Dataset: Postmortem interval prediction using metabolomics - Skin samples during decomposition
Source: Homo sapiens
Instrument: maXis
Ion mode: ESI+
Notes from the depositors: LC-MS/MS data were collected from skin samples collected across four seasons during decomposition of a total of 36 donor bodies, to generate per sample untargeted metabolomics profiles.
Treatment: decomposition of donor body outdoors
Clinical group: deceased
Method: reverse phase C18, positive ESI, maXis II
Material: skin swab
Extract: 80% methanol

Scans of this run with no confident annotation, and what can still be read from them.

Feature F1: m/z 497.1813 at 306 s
**MAJOR (above 15% of base peak)** 497.1801 [C25H30NaO9+ (precursor)] 233.0791
**MINOR (below 15%)** 381.0971 [C19H18NaO7+ (loss of C6H12O2)] 261.1121 124.0758 143.1136 189.1334 251.2042 377.2458 467.1688 [C24H28NaO8+ (loss of CH2O)] 494.7825 285.0654 476.3389 237.0846 123.0649 [C4H11O4+] 241.1115 181.0498 [C9H9O4+] 183.1116 126.0959 196.0971 234.0392 479.3001 383.1026 463.2932 383.0480 479.2639 386.9917 479.3510
Call: Ion C25H30NaO9+, likely [M+Na]+ of C25H30O9; structure open. Class: Benzene and substituted derivatives. A better scan would help confirm this. (p = 0.81)

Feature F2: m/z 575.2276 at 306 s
**MAJOR (above 15% of base peak)** 337.1011 [C18H18NaO5+] 365.1402 261.1083 [C13H18NaO4+]
**MINOR (below 15%)** 338.1092 366.1360 338.0834 261.0584 229.1476 407.1837 367.1184 245.1389 [C12H21O5+] 293.2186 338.0500 343.3022 108.0973 275.1969 [C16H28NaO2+] 189.1108 [C9H17O4+] 228.1144 282.0319 351.1028 359.1058 233.0800 279.1784 [C13H27O6+] 385.1656 182.0969 348.1329 336.2187 335.2112
Call: Ion C31H36NaO9+, likely [M+Na]+ of C31H36O9; structure open. A better scan would help confirm this. (p = 0.72)

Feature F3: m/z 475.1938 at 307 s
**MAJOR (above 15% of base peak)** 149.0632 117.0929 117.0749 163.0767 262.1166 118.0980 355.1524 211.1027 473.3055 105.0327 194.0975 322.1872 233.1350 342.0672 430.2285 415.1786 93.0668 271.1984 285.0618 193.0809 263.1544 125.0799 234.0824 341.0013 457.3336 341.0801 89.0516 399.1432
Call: Best ion formula, uncertain: C25H31O9+. This ion alone may not settle the call. Some main peaks are unassigned, so the spectrum may be mixed.

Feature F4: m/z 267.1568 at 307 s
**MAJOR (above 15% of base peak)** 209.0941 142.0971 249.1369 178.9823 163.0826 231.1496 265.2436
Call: Best ion formula, uncertain: C15H23O4+. A better scan would help confirm this.

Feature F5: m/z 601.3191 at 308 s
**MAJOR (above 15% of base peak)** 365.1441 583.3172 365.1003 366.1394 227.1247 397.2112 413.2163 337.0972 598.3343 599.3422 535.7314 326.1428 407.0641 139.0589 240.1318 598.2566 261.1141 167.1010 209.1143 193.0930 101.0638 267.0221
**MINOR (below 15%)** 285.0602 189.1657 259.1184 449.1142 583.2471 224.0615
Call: Formula: undetermined. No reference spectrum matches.

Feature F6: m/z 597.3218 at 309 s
**MAJOR (above 15% of base peak)** 597.3224 [C29H50NaO11+ (precursor)] 409.2181
**MINOR (below 15%)** 595.3472 211.0964 437.2111 [C21H34NaO8+ (loss of C8H16O3)] 595.3009 438.2194 249.0553 [C16H9O3+] 413.2105 [C19H34NaO8+ (loss of C10H16O3)] 351.1750 [C17H28NaO6+] 410.2217 387.2363 169.0864 [C9H13O3+] 455.1526 [C19H28NaO11+ (loss of C10H22)] 410.1677 107.0883 407.0545 227.1268 293.1127 196.1251 509.2048 380.2132 183.1085 249.1073 [C12H18NaO4+] 438.0684 160.9511 555.1476 327.1877
Call: Best ion formula, uncertain: C29H50NaO11+.

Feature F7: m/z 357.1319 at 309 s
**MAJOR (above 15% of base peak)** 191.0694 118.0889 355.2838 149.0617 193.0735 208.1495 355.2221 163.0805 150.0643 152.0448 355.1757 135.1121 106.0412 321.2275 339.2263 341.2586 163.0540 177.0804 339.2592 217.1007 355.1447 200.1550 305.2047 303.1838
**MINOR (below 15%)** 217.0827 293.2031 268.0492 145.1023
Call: Best ion formula, uncertain: C20H21O6+. A better scan would help confirm this. Some main peaks are unassigned, so the spectrum may be mixed.

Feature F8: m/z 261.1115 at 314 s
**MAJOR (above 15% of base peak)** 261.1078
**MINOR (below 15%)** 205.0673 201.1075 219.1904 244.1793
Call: Best ion formula, uncertain: C13H18NaO4+. This ion alone may not settle the call.
